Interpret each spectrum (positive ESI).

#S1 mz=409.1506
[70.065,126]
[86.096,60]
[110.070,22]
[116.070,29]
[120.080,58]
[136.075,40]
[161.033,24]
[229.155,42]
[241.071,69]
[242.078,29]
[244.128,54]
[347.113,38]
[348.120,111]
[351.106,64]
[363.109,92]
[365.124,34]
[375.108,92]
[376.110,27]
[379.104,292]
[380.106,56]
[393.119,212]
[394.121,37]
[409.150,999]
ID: Precursor loses C2H6O to 363.109. Small ions: 120.080 C8H10N+, 116.070 C5H10NO2+, 110.070 C5H8N3+, 86.096 C5H12N+, 70.065 C4H8N+. Often a marker: 120.080 (phenylalanine immonium), 86.096 (leucine or isoleucine immonium), 70.065 (proline immonium); isomers are possible. No formula scored well. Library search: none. Elutes at 5.3 min.

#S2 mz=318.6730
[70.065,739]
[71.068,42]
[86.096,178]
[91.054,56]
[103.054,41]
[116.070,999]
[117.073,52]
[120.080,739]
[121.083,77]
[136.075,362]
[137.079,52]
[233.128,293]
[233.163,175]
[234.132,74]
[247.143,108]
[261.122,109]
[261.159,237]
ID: Small ions: 116.070 C5H10NO2+, 91.054 C7H7+, 86.096 C5H12N+, 70.065 C4H8N+. Often a marker: 86.096 (leucine or isoleucine immonium), 70.065 (proline immonium); isomers are possible. No formula scored well. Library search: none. Elutes at 5.3 min.

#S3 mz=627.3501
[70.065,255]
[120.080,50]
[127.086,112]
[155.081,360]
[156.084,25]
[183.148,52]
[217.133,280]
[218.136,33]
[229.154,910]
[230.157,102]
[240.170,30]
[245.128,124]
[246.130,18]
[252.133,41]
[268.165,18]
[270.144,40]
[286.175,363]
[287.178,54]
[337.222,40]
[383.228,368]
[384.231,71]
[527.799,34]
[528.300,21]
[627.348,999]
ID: [M+H]+ of C32H46N6O7; probably Isoleucine, L-prolyl-phenylalanyl-prolylglycyl-prolyl-, CCC(C)C(NC(=O)C1CCCN1C(=O)CNC(=O)C1CCCN1C(=O)C(Cc1ccccc1)NC(=O)C1CCCN1)C(=O)O or a near isomer. Elutes at 5.3 min.
Ranked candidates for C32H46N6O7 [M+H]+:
Isoleucine, L-prolyl-phenylalanyl-prolylglycyl-prolyl-, CCC(C)C(NC(=O)C1CCCN1C(=O)CNC(=O)C1CCCN1C(=O)C(Cc1ccccc1)NC(=O)C1CCCN1)C(=O)O: 71%
CC(C)CC(NC(=O)C1CCCN1C(=O)CNC(=O)C1CCCN1C(=O)C(Cc1ccccc1)NC(=O)C1CCCN1)C(=O)O (in silico): 3%
something else: 26%
Fragment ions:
m/z 70.065 C4H8N+
m/z 120.080 C8H10N+
m/z 127.086 C6H11N2O+
m/z 155.081 C7H11N2O2+
m/z 217.133 C13H17N2O+
m/z 245.128 C14H17N2O2+
m/z 252.133 C12H18N3O3+
m/z 270.144 C12H20N3O4+
m/z 286.175 C13H24N3O4+
m/z 383.228 C18H31N4O5+
m/z 627.348 C32H47N6O7+ precursor

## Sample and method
Source: Burkholderia
Instrument: impact
Extract: solid-phase extraction
Strain: Burkholderia cenocepacia C5424
Time: 48 h
Medium: LB
Project: Burkholderia trimethoprim LB
